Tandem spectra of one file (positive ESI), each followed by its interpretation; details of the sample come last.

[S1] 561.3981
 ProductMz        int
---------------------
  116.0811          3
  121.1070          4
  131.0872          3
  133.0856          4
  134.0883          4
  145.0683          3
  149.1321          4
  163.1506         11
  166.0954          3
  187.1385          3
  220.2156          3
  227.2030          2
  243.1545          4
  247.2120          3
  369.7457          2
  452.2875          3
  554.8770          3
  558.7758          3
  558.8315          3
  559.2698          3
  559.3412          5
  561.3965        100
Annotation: Tentative composition C28H58NaO9+. This scan alone may not settle the call. Eluted at 6.6 min.

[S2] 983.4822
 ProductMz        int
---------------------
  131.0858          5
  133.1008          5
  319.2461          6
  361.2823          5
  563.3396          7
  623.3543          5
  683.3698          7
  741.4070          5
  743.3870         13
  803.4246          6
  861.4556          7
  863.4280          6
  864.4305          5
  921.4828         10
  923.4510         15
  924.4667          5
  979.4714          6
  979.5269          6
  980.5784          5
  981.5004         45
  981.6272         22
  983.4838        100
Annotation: Peaks explained: 921.4828 C46H74NaO17+, 861.4556 C44H70NaO15+, 683.3698 C28H59O18+, 623.3543 C35H52NaO8+, 319.2461 C17H35O5+, 131.0858 C10H11+. Tentative composition C47H76NaO20+. Eluted at 6.6 min.

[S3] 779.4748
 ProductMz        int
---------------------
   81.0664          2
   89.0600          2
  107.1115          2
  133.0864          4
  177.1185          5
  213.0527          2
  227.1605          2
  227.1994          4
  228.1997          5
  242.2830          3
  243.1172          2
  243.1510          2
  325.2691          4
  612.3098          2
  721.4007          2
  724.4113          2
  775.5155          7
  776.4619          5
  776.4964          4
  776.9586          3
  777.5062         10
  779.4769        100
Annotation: Fragments with one fitting formula: 89.0600 C4H9O2+. Possible markers: 89.0600 (polyethylene glycol unit). Eluted at 6.6 min.

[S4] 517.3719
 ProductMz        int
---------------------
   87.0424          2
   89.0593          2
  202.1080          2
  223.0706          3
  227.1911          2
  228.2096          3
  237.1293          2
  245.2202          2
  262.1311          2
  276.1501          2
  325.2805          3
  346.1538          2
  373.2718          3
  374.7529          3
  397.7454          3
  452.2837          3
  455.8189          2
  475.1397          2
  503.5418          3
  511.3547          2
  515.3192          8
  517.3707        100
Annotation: Tentative composition C28H53O8+. This scan alone may not settle the call. Eluted at 6.6 min.

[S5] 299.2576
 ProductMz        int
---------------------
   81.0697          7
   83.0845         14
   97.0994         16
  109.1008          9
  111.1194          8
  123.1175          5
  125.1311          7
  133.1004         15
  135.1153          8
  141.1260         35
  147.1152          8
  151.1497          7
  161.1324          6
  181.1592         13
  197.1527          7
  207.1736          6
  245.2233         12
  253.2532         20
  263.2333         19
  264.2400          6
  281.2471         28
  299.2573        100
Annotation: Mass differences fit H2O to 281.2471. Composition C18H35O3+; not identified further. This scan alone may not settle the call. Eluted at 6.7 min.

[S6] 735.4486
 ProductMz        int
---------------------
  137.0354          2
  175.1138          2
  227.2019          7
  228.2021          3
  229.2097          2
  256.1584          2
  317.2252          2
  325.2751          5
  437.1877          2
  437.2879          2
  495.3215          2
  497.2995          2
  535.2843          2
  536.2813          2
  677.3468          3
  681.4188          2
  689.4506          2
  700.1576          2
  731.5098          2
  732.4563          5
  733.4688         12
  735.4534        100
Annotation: Mass differences fit 3 H2O to 681.4188. Tentative composition C35H68NaO14+. Another ion of the same compound would help confirm this. Eluted at 6.7 min.

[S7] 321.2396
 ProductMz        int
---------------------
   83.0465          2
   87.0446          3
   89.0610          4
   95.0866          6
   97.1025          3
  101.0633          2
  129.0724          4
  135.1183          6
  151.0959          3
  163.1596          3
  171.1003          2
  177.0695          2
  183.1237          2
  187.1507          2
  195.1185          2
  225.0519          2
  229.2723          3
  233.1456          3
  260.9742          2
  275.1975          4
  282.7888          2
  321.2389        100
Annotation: Mass differences fit C2H6O to 275.1975. Tentative composition C18H34NaO3+. This scan alone may not settle the call. Eluted at 6.7 min.

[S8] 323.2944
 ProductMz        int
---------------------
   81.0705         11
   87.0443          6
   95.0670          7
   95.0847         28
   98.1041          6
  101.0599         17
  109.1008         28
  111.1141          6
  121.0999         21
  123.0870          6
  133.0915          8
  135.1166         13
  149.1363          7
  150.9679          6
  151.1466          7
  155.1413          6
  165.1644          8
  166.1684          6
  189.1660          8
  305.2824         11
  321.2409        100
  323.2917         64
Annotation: Mass differences fit H2O to 305.2824. Tentative composition C21H39O2+. Estimated probability 0.83. Eluted at 6.7 min.
Candidates for C21H38O2 [M+H]+, with the chance of each: 2-hydroxycyclohenicos-11-en-1-one, O=C1CCCCCCCCCC=CCCCCCCCCC1O 7% | 21-hydroxycyclohenicos-10-en-1-one, O=C1CCCCCCCCC=CCCCCCCCCCC1O 5% | 20-hydroxy-3-methylcycloicos-10-en-1-one, CC1CCCCCCC=CCCCCCCCCC(O)C(=O)C1 4% | none of these 84%

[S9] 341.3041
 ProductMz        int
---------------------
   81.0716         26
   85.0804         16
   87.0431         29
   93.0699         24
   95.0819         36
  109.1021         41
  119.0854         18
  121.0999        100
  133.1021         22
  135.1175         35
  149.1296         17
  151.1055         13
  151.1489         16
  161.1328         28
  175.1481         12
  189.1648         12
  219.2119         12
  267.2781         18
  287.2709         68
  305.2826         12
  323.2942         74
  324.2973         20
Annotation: Mass differences fit H2O to 323.2942, 2 H2O to 305.2826, 3 H2O to 287.2709. Composition C21H41O3+; not identified further. This scan alone may not settle the call. Estimated probability 0.97. Eluted at 6.7 min.

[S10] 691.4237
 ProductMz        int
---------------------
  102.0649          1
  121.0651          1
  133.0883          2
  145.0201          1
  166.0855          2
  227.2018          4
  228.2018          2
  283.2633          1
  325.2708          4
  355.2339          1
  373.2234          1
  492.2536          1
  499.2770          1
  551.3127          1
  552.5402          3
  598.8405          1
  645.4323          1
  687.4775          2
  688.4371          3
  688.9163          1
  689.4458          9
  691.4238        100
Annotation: Tentative composition C33H64NaO13+. Another ion of the same compound would help confirm this. Eluted at 6.7 min.

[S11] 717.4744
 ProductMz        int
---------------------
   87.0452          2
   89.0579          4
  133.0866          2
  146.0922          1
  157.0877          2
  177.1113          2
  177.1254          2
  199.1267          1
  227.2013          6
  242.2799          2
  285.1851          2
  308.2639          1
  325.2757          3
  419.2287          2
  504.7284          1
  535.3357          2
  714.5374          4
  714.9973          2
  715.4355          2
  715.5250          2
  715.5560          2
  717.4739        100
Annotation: Tentative composition C38H69O12+. This scan alone may not settle the call. Eluted at 6.7 min.

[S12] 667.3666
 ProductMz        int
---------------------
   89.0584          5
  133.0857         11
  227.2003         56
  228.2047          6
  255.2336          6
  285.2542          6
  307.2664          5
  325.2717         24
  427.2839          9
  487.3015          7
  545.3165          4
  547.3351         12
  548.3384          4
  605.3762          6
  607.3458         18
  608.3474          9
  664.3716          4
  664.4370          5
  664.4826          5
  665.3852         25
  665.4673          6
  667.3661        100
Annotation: Mass differences fit C2H4O2 to 607.3458, C6H12O6 to 487.3015. Eluted at 6.7 min.

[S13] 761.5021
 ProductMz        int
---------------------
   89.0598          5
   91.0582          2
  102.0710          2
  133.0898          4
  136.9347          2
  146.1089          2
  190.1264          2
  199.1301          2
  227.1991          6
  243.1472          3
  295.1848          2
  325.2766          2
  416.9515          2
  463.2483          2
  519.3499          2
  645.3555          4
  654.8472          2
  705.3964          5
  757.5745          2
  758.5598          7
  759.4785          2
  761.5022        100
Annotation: Tentative composition C40H73O13+. This scan alone may not settle the call. Eluted at 6.7 min.

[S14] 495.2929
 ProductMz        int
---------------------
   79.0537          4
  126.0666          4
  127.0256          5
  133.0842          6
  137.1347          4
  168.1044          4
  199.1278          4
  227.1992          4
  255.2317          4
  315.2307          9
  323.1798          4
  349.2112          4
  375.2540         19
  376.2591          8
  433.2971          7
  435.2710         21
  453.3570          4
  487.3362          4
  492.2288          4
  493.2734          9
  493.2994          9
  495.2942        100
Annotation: Mass differences fit C2H4O2 to 435.2710, C6H12O6 to 315.2307. Tentative composition C25H44NaO8+. This scan alone may not settle the call. Eluted at 6.7 min.

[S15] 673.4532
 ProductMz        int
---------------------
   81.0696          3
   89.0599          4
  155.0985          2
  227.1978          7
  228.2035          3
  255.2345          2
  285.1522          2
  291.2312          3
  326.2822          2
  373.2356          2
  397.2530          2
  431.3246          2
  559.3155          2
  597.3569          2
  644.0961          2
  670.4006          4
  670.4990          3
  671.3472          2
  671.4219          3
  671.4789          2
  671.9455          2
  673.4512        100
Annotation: Tentative composition C36H65O11+. This scan alone may not settle the call. Eluted at 6.7 min.

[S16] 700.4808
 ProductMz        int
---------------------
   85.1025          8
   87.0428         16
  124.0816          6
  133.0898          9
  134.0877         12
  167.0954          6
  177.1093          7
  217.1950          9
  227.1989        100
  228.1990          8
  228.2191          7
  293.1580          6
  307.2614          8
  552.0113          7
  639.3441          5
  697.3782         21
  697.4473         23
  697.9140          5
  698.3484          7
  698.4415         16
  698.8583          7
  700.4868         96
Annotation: [M+NH4]+ of C34H66O13; a weak lead is CCCCCCCCCCCC(=O)OCCOCCOCCOCCOCCOCCOCCOCCOCCOCCOC(C)=O or something close to it. This scan alone may not settle the call. Estimated probability 0.68. Eluted at 6.7 min.
Candidates for C34H66O13 [M+NH4]+, with the chance of each: CCCCCCCCCCCC(=O)OCCOCCOCCOCCOCCOCCOCCOCCOCCOCCOC(C)=O 68% | CCCCCCCCCCCC(=O)OCCOCCOCCOCCOCCOCCOCCOCCOCCOCCC(=O)OC 3% | none of these 29%

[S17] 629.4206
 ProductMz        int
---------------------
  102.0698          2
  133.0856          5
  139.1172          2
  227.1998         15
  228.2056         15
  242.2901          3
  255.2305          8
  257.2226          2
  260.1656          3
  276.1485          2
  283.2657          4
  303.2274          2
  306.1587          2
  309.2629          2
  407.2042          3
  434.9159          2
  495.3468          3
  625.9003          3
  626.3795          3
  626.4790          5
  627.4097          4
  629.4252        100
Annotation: No confident match or formula. Eluted at 6.7 min.

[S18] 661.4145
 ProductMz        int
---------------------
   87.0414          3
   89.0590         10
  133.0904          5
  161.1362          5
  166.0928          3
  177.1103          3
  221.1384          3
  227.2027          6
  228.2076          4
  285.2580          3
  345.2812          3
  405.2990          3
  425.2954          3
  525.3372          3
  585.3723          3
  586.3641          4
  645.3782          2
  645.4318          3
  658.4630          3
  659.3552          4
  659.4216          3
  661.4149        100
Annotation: Tentative composition C34H61O12+. This scan alone may not settle the call. Eluted at 6.8 min.

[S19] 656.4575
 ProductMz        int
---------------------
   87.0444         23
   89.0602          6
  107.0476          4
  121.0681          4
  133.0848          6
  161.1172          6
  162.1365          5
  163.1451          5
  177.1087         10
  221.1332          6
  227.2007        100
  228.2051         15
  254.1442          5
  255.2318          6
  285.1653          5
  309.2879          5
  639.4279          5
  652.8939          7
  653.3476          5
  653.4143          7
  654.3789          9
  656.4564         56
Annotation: Tentative composition C32H66NO12+. This scan alone may not settle the call. Estimated probability 0.77. Eluted at 6.8 min.

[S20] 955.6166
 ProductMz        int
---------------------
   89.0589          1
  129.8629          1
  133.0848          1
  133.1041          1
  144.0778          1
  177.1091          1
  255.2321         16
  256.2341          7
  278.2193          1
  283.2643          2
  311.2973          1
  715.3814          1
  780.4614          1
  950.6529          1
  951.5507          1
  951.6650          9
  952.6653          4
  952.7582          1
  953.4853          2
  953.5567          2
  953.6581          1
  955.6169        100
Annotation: Composition C46H92NaO18+; not identified further. Another ion of the same compound would help confirm this. Eluted at 6.8 min.

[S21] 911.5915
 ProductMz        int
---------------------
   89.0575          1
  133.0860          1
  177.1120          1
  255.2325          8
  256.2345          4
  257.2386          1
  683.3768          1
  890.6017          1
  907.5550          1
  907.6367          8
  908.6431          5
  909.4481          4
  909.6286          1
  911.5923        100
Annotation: Main product ions: 683.3768 C30H60NaO15+, 255.2325 C16H31O2+. Tentative composition C44H88NaO17+. Eluted at 6.8 min.

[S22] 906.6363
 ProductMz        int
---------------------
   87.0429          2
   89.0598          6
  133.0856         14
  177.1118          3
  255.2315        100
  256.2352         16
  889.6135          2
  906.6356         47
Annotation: Peaks explained: 255.2315 C16H31O2+, 89.0598 C4H9O2+. Likely CCCCCCCCCCCCCC(=O)OCCOCCOCCOCCOCCOCCOCCOCCOCCOCCOCCOCCOCCOCCOCCO or a close isomer (C44H88O17, [M+NH4]+). Class: Fatty Acyls. Estimated probability 0.78. Eluted at 6.8 min.
Candidates for C44H88O17 [M+NH4]+, with the chance of each: CCCCCCCCCCCCCC(=O)OCCOCCOCCOCCOCCOCCOCCOCCOCCOCCOCCOCCOCCOCCOCCO 78% | none of these 22%

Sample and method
Organism: Homo sapiens
MS platform: maXis
Study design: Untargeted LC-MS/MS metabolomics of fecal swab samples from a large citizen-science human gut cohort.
Material: feces
Extract: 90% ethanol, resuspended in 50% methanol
Clinical group: healthy
Title: AmericanGut3K dataset
Tags: Fecal
Repository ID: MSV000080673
